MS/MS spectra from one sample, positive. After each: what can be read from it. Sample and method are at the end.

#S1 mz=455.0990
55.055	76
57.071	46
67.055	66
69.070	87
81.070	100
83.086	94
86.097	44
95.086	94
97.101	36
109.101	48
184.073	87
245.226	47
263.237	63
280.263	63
By mass alone: 109.101 C8H13+, 97.101 C7H13+, 95.086 C7H11+, 86.097 C5H12N+, 83.086 C6H11+, 81.070 C6H9+, 69.070 C5H9+, 67.055 C5H7+, 57.071 C4H9+, 55.055 C4H7+. Observed at 399 s.

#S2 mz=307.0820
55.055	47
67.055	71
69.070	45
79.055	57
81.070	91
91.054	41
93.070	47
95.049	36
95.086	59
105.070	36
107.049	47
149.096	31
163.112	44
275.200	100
By mass alone: 105.070 C8H9+, 95.086 C7H11+, 93.070 C7H9+, 91.054 C7H7+, 81.070 C6H9+, 79.055 C6H7+, 69.070 C5H9+, 67.055 C5H7+, 55.055 C4H7+. Commonly read as 91.054 (benzyl or tropylium), though other structures fit. Observed at 399 s.

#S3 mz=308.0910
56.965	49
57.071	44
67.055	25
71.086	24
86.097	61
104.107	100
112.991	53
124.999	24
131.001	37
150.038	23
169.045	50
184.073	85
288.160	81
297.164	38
By mass alone: 104.107 C5H14NO+, 86.097 C5H12N+, 71.086 C5H11+, 67.055 C5H7+, 57.071 C4H9+. Commonly read as 104.107 (choline), though other structures fit. Observed at 400 s.

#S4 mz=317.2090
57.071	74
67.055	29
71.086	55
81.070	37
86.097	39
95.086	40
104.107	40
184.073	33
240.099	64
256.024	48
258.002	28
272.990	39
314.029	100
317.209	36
By mass alone: 104.107 C5H14NO+, 95.086 C7H11+, 86.097 C5H12N+, 81.070 C6H9+, 71.086 C5H11+, 67.055 C5H7+, 57.071 C4H9+. Commonly read as 104.107 (choline), though other structures fit. Observed at 400 s.

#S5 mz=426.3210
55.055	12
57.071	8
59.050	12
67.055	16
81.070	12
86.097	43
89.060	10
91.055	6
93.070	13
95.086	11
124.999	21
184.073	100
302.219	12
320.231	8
By mass alone: 95.086 C7H11+, 93.070 C7H9+, 91.055 C7H7+, 89.060 C4H9O2+, 86.097 C5H12N+, 81.070 C6H9+, 67.055 C5H7+, 59.050 C3H7O+, 57.071 C4H9+, 55.055 C4H7+. Observed at 400 s.

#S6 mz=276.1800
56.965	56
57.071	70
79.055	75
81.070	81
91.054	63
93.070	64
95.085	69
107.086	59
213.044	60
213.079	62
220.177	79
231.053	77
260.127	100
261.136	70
Tentative composition C13H26NO5+. A better scan would help confirm this. Estimated probability 0.80. Observed at 400 s.
Peak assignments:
57.071 C4H9+
79.055 C6H7+
81.070 C6H9+
91.054 C7H7+
93.070 C7H9+
95.085 C7H11+
107.086 C8H11+

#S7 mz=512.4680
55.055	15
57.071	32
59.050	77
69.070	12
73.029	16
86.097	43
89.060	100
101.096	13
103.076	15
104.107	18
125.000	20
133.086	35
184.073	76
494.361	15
By mass alone: 104.107 C5H14NO+, 89.060 C4H9O2+, 86.097 C5H12N+, 73.029 C3H5O2+, 69.070 C5H9+, 59.050 C3H7O+, 57.071 C4H9+, 55.055 C4H7+. Commonly read as 104.107 (choline), 89.060 (polyethylene glycol unit), though other structures fit. Observed at 400 s.

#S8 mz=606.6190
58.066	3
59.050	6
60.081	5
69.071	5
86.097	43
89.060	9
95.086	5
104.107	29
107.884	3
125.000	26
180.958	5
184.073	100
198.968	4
By mass alone: 104.107 C5H14NO+, 95.086 C7H11+, 89.060 C4H9O2+, 86.097 C5H12N+, 69.071 C5H9+, 60.081 C3H10N+, 59.050 C3H7O+. Commonly read as 104.107 (choline), though other structures fit. Observed at 400 s.

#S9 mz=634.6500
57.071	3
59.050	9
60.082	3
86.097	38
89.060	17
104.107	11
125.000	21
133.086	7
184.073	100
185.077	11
By mass alone: 104.107 C5H14NO+, 89.060 C4H9O2+, 86.097 C5H12N+, 59.050 C3H7O+. Commonly read as 89.060 (polyethylene glycol unit), though other structures fit. Observed at 401 s.

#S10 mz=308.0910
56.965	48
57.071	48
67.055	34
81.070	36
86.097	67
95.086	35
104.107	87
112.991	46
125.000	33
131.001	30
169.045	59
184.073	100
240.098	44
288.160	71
By mass alone: 104.107 C5H14NO+, 95.086 C7H11+, 86.097 C5H12N+, 81.070 C6H9+, 67.055 C5H7+, 57.071 C4H9+. Commonly read as 104.107 (choline), though other structures fit. Observed at 401 s.

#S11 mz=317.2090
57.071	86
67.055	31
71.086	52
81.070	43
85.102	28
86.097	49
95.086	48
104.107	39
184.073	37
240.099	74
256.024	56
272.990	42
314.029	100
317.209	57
By mass alone: 104.107 C5H14NO+, 95.086 C7H11+, 86.097 C5H12N+, 85.102 C6H13+, 81.070 C6H9+, 71.086 C5H11+, 67.055 C5H7+, 57.071 C4H9+. Commonly read as 104.107 (choline), though other structures fit. Observed at 401 s.

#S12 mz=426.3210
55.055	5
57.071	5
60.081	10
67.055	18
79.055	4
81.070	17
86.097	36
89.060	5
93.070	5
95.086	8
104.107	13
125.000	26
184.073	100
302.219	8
By mass alone: 104.107 C5H14NO+, 95.086 C7H11+, 89.060 C4H9O2+, 86.097 C5H12N+, 81.070 C6H9+, 67.055 C5H7+, 60.081 C3H10N+, 57.071 C4H9+. Observed at 401 s.

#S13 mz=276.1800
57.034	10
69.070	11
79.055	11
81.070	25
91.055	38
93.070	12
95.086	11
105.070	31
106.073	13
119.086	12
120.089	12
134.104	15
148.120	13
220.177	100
Tentative composition C13H26NO5+. A better scan would help confirm this. Observed at 401 s.

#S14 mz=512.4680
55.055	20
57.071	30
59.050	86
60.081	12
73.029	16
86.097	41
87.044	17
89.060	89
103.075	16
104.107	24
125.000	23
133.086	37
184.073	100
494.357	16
By mass alone: 104.107 C5H14NO+, 89.060 C4H9O2+, 87.044 C4H7O2+, 86.097 C5H12N+, 73.029 C3H5O2+, 60.081 C3H10N+, 59.050 C3H7O+, 57.071 C4H9+, 55.055 C4H7+. Commonly read as 104.107 (choline), 89.060 (polyethylene glycol unit), though other structures fit. Observed at 402 s.

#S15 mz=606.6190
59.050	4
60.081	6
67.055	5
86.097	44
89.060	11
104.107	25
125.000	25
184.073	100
By mass alone: 104.107 C5H14NO+, 89.060 C4H9O2+, 86.097 C5H12N+, 60.081 C3H10N+. Commonly read as 104.107 (choline), though other structures fit. Observed at 402 s.

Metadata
Organism or sample type: Papio
Mass spectrometer: Q Exactive
Study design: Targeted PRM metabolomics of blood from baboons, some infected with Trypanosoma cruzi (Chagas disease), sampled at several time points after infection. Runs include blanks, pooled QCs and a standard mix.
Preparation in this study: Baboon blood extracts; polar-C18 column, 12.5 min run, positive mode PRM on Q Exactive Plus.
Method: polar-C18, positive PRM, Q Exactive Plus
Material: blood
Study: Massive UTEP BB Pos PRM 04192019
